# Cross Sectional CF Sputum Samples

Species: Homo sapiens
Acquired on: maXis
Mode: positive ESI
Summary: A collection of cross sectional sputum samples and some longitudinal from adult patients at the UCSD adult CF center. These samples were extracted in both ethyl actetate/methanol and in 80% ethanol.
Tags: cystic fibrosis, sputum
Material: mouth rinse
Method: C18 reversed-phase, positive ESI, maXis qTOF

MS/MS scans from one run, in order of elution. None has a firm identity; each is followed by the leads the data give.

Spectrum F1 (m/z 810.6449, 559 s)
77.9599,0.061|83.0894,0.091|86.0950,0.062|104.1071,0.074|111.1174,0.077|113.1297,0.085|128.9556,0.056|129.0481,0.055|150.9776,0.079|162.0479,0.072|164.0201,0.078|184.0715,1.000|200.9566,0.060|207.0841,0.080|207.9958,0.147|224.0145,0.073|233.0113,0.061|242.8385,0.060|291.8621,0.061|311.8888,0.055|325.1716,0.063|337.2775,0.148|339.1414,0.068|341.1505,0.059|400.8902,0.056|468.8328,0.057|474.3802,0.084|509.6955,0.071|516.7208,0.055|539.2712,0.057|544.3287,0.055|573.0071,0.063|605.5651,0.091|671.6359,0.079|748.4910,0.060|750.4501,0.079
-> Low-mass fragments fit 111.1174 C8H15+, 104.1071 C5H14NO+.

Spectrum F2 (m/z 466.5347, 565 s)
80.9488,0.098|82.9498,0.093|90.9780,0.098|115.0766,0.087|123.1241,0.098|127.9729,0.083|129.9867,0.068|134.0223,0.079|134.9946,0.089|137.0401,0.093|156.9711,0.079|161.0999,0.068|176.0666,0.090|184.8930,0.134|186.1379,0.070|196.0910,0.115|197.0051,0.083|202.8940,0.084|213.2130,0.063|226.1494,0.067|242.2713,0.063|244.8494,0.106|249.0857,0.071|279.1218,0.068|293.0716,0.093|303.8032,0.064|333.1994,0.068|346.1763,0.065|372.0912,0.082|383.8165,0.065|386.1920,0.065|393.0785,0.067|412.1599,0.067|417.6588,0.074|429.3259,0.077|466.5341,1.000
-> Tentative composition C32H68N+. A better scan would help confirm this.

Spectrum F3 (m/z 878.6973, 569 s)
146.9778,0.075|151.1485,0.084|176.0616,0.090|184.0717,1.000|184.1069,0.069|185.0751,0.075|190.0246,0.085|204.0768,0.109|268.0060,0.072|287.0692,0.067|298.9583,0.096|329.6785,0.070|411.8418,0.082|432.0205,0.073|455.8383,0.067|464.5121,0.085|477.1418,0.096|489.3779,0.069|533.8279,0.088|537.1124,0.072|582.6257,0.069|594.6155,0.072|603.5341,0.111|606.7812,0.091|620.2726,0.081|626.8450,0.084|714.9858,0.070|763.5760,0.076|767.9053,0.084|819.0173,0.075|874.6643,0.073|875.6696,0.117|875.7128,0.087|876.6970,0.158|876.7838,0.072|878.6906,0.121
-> Tentative composition C52H97NO7P+. Class: Glycerophospholipids.
Peaks:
  151.1485 C11H19+
  184.0717 C9H12O4+•
  204.0768 C12H12O3+•
  594.6155 C39H80NO2+
  603.5341 C39H71O4+
  878.6906 C52H97NO7P+ (precursor)

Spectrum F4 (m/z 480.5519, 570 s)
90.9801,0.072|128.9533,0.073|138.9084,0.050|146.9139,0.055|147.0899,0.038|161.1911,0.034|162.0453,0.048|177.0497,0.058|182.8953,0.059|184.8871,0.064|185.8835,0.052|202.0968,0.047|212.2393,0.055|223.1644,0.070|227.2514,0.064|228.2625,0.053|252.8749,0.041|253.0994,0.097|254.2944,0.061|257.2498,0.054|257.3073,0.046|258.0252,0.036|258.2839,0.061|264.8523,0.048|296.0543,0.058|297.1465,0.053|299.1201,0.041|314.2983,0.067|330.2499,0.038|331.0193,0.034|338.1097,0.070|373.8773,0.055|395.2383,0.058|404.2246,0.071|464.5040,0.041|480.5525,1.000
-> Tentative composition C33H70N+. A better scan would help confirm this.

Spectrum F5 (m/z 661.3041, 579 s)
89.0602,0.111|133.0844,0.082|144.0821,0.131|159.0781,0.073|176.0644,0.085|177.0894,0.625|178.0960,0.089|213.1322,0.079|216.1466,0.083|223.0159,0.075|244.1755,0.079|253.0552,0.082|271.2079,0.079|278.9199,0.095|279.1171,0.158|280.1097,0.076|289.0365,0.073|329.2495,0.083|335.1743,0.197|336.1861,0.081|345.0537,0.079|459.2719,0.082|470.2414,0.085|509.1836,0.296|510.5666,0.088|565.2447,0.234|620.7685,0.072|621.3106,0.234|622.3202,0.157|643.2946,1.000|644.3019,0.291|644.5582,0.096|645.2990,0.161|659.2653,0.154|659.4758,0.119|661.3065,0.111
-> Mass differences fit H2O to 643.2946. Low-mass fragments fit 89.0602 C4H9O2+.

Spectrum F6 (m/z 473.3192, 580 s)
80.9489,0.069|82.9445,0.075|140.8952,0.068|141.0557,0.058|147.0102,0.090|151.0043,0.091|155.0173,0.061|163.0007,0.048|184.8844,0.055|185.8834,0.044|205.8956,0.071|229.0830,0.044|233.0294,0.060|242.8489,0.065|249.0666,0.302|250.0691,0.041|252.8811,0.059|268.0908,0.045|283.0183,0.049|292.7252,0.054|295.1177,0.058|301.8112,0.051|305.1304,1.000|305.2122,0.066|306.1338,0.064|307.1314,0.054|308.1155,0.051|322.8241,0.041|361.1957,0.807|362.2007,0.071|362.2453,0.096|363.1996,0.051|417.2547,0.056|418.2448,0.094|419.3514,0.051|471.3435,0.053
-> Ion C29H46O3P+, likely [M+H]+ of C29H45O3P; structure open. A better scan would help confirm this.
Peaks:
  249.0666 C13H14O3P+
  305.1304 C17H22O3P+
  417.2547 C25H38O3P+
Possible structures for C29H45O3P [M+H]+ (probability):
  CC(C)(C)c1ccc(OP(C)(=O)Oc2ccc(C(C)(C)C)cc2C(C)(C)C)c(C(C)(C)C)c1, p=0.18
  bis(2,4-ditert-butylphenyl) methyl phosphite, COP(Oc1ccc(C(C)(C)C)cc1C(C)(C)C)Oc1ccc(C(C)(C)C)cc1C(C)(C)C, p=0.10
  Cc1cc(C(C)(C)C)c(OP(O)Oc2ccc(C(C)(C)C)cc2C(C)(C)C)c(C(C)(C)C)c1, p=0.08
  something else, p=0.64

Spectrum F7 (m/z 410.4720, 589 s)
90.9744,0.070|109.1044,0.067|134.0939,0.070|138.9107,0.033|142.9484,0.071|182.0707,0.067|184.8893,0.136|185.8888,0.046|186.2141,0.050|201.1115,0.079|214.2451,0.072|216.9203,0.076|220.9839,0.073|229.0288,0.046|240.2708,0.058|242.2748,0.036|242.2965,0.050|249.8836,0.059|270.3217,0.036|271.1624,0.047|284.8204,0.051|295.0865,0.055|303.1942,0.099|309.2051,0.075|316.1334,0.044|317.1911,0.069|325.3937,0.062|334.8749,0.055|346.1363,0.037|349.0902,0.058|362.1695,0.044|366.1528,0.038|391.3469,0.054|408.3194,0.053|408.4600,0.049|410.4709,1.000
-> Tentative composition C28H60N+.

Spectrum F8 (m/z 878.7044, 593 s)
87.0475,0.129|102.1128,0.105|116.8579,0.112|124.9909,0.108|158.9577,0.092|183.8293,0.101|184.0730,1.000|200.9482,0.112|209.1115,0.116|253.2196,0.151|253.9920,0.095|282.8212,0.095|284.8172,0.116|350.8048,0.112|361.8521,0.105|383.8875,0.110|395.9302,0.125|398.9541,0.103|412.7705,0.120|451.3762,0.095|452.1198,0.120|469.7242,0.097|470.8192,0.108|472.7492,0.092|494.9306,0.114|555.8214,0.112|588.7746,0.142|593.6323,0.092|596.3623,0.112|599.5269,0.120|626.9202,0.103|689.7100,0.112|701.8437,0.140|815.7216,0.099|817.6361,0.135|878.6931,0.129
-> Tentative composition C52H97NO7P+. A better scan would help confirm this. Much of the strong signal is not assigned to this ion.

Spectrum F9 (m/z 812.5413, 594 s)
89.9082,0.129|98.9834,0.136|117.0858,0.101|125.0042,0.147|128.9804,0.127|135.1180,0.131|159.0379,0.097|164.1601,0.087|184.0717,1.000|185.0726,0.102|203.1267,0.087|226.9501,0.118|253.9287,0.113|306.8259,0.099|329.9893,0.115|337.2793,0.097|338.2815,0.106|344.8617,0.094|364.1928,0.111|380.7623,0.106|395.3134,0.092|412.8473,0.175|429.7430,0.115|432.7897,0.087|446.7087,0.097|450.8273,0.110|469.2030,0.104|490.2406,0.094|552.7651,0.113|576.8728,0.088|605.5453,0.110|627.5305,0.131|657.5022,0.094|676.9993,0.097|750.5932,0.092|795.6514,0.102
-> Tentative composition C44H79NO10P+.

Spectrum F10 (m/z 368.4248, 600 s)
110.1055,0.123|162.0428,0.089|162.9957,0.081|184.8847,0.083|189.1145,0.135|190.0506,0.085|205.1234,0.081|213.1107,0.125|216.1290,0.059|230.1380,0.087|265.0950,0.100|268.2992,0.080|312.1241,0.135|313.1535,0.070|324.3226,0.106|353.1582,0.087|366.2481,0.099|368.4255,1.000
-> Tentative composition C25H54N+.

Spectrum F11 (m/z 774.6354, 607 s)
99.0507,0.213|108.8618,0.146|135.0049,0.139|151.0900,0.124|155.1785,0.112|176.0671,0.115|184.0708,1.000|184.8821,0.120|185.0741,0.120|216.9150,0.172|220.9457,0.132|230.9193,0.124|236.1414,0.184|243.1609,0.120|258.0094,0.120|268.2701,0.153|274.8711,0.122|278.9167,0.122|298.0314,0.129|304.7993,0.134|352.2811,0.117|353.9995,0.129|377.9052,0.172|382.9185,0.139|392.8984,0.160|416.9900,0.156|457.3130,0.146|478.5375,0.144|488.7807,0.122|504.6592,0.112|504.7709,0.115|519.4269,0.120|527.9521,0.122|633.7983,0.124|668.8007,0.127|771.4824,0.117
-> Tentative composition C44H89NO7P+. Much of the strong signal is not assigned to this ion.

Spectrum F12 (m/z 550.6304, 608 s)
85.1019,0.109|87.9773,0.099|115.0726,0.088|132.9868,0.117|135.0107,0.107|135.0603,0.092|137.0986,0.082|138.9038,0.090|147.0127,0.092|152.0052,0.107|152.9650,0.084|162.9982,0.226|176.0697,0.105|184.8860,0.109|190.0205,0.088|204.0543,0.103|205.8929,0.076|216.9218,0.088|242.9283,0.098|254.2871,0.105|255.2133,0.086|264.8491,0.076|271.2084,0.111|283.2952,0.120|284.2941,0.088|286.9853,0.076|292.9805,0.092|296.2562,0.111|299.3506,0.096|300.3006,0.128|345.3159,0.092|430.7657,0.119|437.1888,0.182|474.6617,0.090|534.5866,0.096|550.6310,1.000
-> Tentative composition C38H80N+. A better scan would help confirm this. Much of the strong signal is not assigned to this ion.

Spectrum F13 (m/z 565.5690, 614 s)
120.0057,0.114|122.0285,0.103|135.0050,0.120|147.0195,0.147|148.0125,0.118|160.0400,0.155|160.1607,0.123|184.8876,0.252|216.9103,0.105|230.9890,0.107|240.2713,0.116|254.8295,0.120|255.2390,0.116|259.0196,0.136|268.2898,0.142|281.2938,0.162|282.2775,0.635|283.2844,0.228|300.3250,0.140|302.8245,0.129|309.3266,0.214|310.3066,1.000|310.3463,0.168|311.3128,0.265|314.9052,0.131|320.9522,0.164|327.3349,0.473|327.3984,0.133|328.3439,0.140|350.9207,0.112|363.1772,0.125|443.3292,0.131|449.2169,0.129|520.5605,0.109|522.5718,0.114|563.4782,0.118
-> Tentative composition C36H73N2O2+. A better scan would help confirm this. Much of the strong signal is not assigned to this ion.

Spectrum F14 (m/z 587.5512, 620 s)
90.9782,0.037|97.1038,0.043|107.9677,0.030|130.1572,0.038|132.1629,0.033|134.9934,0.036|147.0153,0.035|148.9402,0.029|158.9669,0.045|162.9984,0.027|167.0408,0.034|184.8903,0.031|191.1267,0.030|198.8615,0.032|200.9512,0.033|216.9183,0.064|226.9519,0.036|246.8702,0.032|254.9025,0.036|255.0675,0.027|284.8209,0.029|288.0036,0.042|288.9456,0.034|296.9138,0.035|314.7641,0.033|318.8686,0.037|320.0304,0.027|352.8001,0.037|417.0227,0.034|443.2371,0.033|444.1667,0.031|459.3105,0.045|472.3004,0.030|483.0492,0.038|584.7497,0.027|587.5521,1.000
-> Tentative composition C36H72N2NaO2+. This ion alone may not settle the call.

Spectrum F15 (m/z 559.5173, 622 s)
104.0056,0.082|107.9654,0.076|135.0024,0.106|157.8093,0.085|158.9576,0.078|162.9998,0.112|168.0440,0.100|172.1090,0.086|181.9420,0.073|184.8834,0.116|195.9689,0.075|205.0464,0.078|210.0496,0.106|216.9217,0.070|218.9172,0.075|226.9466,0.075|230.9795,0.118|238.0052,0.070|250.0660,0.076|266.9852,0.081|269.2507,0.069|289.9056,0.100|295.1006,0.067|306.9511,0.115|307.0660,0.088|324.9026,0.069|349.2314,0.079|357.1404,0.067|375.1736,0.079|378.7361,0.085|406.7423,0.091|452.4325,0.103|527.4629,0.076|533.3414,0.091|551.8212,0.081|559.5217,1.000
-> Tentative composition C34H68N2NaO2+. This ion alone may not settle the call.
